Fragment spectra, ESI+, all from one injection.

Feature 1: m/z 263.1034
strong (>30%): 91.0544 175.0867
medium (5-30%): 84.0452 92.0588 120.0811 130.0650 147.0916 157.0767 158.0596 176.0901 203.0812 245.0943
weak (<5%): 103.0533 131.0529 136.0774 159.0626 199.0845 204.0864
Mass differences fit C2H4O2 to 203.0812. [M+H]+ of C13H14N2O4; probably O=C(O)CC1NC(=O)C(Cc2ccccc2)NC1=O or a near isomer. Likely class: Carboxylic acids and derivatives. Retention time: 1.7 min.
Candidates for C13H14N2O4 [M+H]+, with the chance of each: O=C(O)CC1NC(=O)C(Cc2ccccc2)NC1=O, p=0.71 | 6-amino-3-benzyl-1,4-oxazocane-2,5,8-trione, NC1CC(=O)OC(=O)C(Cc2ccccc2)NC1=O, p=0.04 | none of these, p=0.25

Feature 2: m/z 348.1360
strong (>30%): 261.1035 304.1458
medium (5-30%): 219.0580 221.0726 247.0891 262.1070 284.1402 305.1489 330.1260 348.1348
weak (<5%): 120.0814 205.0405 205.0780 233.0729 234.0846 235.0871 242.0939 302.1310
Mass differences fit CO2 to 304.1458. [M+H]+ of C17H18FN3O4, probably Ofloxacin impurity e, CC1COc2c(N3CCNCC3)c(F)cc3c(=O)c(C(=O)O)cn1c23. Likely class: Quinolines and derivatives. Retention time: 2.8 min.
Candidates for C17H18FN3O4 [M+H]+, with the chance of each: Ofloxacin impurity e, CC1COc2c(N3CCNCC3)c(F)cc3c(=O)c(C(=O)O)cn1c23, p=0.76 | none of these, p=0.24

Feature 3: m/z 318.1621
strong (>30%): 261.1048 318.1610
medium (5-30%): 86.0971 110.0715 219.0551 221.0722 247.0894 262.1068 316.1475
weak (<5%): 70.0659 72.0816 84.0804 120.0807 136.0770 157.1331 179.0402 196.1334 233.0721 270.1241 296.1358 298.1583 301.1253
Ion C17H21FN3O2+, likely [M+H]+ of C17H20FN3O2; structure open. Retention time: 2.8 min.
Candidates for C17H20FN3O2 [M+H]+, with the chance of each: CC1COc2c(N3CCN(C)CC3)c(F)cc3c(=O)ccn1c23, p=0.46 | none of these, p=0.54

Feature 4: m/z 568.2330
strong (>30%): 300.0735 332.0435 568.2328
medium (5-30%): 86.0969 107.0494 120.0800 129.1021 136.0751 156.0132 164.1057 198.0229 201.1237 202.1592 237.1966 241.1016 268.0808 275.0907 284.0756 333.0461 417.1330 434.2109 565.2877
By mass alone: 86.0969 C5H12N+. Retention time: 3.4 min.

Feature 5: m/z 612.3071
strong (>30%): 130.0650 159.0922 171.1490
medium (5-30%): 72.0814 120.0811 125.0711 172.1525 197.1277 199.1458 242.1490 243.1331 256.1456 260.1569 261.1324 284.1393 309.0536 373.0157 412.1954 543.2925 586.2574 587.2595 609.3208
By mass alone: 130.0650 C9H8N+, 120.0811 C8H10N+, 72.0814 C4H10N+. Retention time: 3.7 min.

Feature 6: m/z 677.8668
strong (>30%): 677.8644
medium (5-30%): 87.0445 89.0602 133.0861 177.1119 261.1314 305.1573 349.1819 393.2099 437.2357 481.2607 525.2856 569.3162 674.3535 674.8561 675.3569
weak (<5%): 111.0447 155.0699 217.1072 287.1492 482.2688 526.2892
By mass alone: 111.0447 C6H7O2+, 89.0602 C4H9O2+, 87.0445 C4H7O2+. Retention time: 3.9 min.

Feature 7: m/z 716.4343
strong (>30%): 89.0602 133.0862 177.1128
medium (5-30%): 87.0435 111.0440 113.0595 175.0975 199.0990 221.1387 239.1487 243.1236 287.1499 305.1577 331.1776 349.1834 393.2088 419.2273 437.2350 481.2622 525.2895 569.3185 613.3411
By mass alone: 89.0602 C4H9O2+, 87.0435 C4H7O2+. Tentative formulas, best first: C33H67NO13P+ (100% of fragment height). Retention time: 4.0 min.

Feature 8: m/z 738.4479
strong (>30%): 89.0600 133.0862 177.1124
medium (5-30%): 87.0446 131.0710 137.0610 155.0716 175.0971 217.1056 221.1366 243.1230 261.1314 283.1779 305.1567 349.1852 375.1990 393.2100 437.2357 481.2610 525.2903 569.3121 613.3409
By mass alone: 131.0710 C6H11O3+, 89.0600 C4H9O2+, 87.0446 C4H7O2+. Retention time: 4.0 min.

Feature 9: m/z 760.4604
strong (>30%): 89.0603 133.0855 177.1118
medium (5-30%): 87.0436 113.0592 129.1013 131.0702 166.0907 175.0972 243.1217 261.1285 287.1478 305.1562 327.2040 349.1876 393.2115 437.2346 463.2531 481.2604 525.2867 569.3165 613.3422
By mass alone: 89.0603 C4H9O2+, 87.0436 C4H7O2+. Retention time: 4.1 min.

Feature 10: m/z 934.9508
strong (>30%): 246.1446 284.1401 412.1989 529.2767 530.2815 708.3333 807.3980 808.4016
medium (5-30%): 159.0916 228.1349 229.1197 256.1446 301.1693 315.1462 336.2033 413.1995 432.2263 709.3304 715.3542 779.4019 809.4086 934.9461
By mass alone: 159.0916 C10H11N2+. Retention time: 4.1 min.

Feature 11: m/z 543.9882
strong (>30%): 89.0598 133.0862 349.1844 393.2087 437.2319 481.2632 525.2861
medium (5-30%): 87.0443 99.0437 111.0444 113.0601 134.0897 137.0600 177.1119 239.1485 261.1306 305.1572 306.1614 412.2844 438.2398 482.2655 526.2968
By mass alone: 89.0598 C4H9O2+, 87.0443 C4H7O2+. Retention time: 4.1 min.

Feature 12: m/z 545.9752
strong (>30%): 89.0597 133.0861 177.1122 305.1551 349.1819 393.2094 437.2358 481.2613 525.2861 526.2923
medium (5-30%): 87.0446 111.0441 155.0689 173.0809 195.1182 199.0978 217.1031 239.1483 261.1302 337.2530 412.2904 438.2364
By mass alone: 89.0597 C4H9O2+, 87.0446 C4H7O2+. Retention time: 4.1 min.

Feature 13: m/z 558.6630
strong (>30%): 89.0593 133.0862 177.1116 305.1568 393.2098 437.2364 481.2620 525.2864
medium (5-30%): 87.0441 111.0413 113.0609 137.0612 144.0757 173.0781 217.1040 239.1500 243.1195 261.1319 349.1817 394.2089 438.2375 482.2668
By mass alone: 113.0609 C6H9O2+, 89.0593 C4H9O2+, 87.0441 C4H7O2+. Retention time: 4.1 min.

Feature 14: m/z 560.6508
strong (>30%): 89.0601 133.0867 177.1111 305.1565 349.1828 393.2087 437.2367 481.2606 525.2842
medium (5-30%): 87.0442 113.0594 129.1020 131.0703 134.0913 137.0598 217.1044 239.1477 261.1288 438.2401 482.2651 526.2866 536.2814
By mass alone: 133.0867 C6H13O3+, 89.0601 C4H9O2+, 87.0442 C4H7O2+. Retention time: 4.2 min.

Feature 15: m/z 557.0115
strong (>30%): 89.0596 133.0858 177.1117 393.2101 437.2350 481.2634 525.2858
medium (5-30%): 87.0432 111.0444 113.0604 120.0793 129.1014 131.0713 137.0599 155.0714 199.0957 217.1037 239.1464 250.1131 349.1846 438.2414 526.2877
By mass alone: 113.0604 C6H9O2+, 89.0596 C4H9O2+, 87.0432 C4H7O2+. Retention time: 4.2 min.

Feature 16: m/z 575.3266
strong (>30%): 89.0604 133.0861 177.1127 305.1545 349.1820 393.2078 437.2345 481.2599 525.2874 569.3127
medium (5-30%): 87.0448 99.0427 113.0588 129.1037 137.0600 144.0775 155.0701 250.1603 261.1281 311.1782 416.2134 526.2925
By mass alone: 89.0604 C4H9O2+, 87.0448 C4H7O2+. Retention time: 4.2 min.

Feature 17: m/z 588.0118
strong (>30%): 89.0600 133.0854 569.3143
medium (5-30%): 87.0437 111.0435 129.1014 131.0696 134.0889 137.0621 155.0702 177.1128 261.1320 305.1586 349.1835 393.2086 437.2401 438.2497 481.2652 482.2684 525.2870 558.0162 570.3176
By mass alone: 89.0600 C4H9O2+, 87.0437 C4H7O2+. Retention time: 4.2 min.

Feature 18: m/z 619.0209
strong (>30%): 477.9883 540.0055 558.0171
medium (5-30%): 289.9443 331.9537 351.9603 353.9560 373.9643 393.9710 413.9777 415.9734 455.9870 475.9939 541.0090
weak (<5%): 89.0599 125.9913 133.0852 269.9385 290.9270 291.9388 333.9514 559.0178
Likely inorganic or metal-containing ion. Retention time: 4.3 min.

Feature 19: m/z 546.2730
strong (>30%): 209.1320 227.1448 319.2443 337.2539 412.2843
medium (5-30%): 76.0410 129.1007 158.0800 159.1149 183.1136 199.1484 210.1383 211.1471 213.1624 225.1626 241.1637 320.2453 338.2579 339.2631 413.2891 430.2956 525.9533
[M+H]+ of C26H43NO9S; a weak lead is CC(CCC(=O)NCC(=O)O)C1CCC2C3C(O)CC4CC(OS(=O)(=O)O)CCC4(C)C3CC(O)C12C or something close to it. Retention time: 4.3 min.
Candidates for C26H43NO9S [M+H]+, with the chance of each: CC(CCC(=O)NCC(=O)O)C1CCC2C3C(O)CC4CC(OS(=O)(=O)O)CCC4(C)C3CC(O)C12C, p=0.33 | CC(CCC(=O)NCC(=O)O)C1CCC2C3C(OS(=O)(=O)O)CC4CC(O)CCC4(C)C3CC(O)C12C, p=0.10 | none of these, p=0.57

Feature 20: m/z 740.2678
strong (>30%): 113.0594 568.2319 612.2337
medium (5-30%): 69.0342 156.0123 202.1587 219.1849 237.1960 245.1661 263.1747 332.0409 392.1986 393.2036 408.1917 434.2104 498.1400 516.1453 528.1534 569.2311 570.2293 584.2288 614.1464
By mass alone: 69.0342 C4H5O+. Retention time: 4.4 min.

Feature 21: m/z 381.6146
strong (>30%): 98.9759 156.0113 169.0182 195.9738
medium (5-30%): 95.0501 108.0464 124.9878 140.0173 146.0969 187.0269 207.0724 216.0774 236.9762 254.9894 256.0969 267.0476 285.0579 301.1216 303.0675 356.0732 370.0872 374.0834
By mass alone: 146.0969 C10H12N+, 95.0501 C6H7O+. Retention time: 4.4 min.

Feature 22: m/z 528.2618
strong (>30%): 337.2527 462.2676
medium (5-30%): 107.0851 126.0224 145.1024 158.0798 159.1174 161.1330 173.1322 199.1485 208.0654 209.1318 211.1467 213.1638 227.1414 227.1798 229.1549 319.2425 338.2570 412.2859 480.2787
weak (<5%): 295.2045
Best ion formula, uncertain: C26H42NO8S+. Retention time: 4.4 min.

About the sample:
Source: Homo sapiens
Acquired on: maXis
Preparation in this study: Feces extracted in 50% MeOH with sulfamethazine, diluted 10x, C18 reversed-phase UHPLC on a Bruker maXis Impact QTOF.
Run details: material: feces; method: C18 RP-UHPLC, Bruker maXis Impact; clinical group: HIV infection with opioid and methamphetamine addiction; treatment: with buffer; extract: 50% methanol
Title: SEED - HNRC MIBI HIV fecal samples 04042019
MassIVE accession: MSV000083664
